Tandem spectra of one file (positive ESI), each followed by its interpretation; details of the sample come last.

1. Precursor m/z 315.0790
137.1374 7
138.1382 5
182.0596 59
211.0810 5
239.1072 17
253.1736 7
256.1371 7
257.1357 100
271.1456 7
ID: Ion formula probably C10H16N2NaO8+. This scan alone may not settle the call. Much of the strong signal is not assigned to this ion. Eluted at 2.9 min.

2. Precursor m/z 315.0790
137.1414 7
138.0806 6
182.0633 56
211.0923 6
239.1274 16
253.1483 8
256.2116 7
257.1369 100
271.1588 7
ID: Ion formula probably C10H16N2NaO8+. This scan alone may not settle the call. Much of the strong signal is not assigned to this ion. Eluted at 2.9 min.

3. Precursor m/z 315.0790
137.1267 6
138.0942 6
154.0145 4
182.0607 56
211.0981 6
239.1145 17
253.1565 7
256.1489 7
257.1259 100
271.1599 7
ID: Ion formula probably C10H16N2NaO8+. This scan alone may not settle the call. Much of the strong signal is not assigned to this ion. Eluted at 2.9 min.

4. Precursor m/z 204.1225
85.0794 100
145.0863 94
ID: Ion formula probably C9H18NO4+. This scan alone may not settle the call. Much of the strong signal is not assigned to this ion. Eluted at 2.9 min.

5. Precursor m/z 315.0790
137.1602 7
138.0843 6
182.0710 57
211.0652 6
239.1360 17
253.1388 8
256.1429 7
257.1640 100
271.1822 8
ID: Ion formula probably C10H16N2NaO8+. This scan alone may not settle the call. Much of the strong signal is not assigned to this ion. Eluted at 2.9 min.

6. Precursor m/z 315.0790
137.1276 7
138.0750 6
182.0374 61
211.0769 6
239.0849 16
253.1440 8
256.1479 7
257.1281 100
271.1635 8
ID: Ion formula probably C10H16N2NaO8+. This scan alone may not settle the call. Much of the strong signal is not assigned to this ion. Eluted at 2.9 min.

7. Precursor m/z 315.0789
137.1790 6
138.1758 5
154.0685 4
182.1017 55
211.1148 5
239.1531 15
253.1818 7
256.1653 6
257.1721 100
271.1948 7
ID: Ion formula probably C10H16N2NaO8+. This scan alone may not settle the call. Much of the strong signal is not assigned to this ion. Eluted at 2.9 min.

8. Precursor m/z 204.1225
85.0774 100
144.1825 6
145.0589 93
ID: Ion formula probably C9H18NO4+. This scan alone may not settle the call. Much of the strong signal is not assigned to this ion. Eluted at 2.9 min.

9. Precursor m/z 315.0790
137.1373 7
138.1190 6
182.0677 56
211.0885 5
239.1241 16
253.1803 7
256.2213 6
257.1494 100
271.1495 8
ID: Ion formula probably C10H16N2NaO8+. This scan alone may not settle the call. Much of the strong signal is not assigned to this ion. Eluted at 2.8 min.

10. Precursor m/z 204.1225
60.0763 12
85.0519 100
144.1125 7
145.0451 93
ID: Ion formula probably C9H18NO4+. This scan alone may not settle the call. Much of the strong signal is not assigned to this ion. Eluted at 2.9 min.

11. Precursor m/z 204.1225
85.0662 100 C5H9O+
144.1579 7
145.0446 90
ID: Ion formula probably C9H18NO4+. This scan alone may not settle the call. Estimated probability 0.70. Eluted at 2.9 min.

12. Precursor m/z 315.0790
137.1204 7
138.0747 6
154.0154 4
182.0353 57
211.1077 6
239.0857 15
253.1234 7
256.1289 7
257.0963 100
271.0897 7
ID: Ion formula probably C10H16N2NaO8+. This scan alone may not settle the call. Much of the strong signal is not assigned to this ion. Eluted at 2.8 min.

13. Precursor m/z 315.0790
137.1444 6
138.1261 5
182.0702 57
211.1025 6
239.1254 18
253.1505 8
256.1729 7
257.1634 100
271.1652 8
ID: Ion formula probably C10H16N2NaO8+. This scan alone may not settle the call. Much of the strong signal is not assigned to this ion. Eluted at 2.9 min.

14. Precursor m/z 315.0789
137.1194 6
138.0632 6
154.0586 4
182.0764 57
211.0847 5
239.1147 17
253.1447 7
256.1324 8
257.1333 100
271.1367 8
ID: Ion formula probably C10H16N2NaO8+. This scan alone may not settle the call. Much of the strong signal is not assigned to this ion. Eluted at 2.8 min.

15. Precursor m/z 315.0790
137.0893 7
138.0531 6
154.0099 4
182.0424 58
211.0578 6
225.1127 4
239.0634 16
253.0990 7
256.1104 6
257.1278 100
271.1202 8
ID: Ion formula probably C10H16N2NaO8+. This scan alone may not settle the call. Much of the strong signal is not assigned to this ion. Eluted at 3.0 min.

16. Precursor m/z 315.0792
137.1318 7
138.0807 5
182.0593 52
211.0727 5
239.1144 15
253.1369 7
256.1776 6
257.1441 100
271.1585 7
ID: Composition C10H16N2NaO8+; not identified further. This scan alone may not settle the call. Much of the strong signal is not assigned to this ion. Eluted at 2.8 min.

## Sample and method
Sample origin: Homo sapiens
Mass spectrometer: LTQ Orbitrap Velos (Thermo Scientific)
Study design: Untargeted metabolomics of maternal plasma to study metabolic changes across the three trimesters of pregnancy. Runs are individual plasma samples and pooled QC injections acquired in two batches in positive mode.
Material: maternal plasma
Title: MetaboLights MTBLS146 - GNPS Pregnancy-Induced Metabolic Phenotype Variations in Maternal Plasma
